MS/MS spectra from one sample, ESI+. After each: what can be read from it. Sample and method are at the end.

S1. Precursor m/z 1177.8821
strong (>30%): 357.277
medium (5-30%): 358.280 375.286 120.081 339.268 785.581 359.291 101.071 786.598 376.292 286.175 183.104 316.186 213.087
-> By mass alone: 120.081 C8H10N+, 101.071 C4H9N2O+. It comes off at 360 s.

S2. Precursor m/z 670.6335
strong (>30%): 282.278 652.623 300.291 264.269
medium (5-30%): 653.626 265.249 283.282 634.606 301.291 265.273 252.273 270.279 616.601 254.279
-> Composition C41H84NO5+; not identified further. This scan alone may not settle the call. It comes off at 576 s.

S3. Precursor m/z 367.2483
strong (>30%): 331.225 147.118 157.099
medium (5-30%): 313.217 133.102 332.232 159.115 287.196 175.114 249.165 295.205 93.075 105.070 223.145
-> Tentatively CC12CCC(O)CC1CCC1C2C(O)CC2(C)C1CCC2(O)C(=O)CO (C21H34O5, [M+H]+). It comes off at 218 s.

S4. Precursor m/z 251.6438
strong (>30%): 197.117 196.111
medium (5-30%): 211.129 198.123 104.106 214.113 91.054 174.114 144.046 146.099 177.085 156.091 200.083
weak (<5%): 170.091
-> Unknown. It comes off at 285 s.

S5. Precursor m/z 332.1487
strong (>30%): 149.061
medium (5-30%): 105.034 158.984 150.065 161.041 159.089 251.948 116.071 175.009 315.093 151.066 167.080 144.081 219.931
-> Composition C18H22NO5+; not identified further. This scan alone may not settle the call. It comes off at 85 s.

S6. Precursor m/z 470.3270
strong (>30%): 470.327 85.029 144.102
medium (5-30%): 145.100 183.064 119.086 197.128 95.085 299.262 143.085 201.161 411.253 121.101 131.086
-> Best ion formula, uncertain: C29H44NO4+. This scan alone may not settle the call. It comes off at 387 s.

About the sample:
Organism: Mus musculus
Mass spectrometer: impact
Health: healthy
Material: caecum tissue
Extract: methanol-water (1:1)
Method: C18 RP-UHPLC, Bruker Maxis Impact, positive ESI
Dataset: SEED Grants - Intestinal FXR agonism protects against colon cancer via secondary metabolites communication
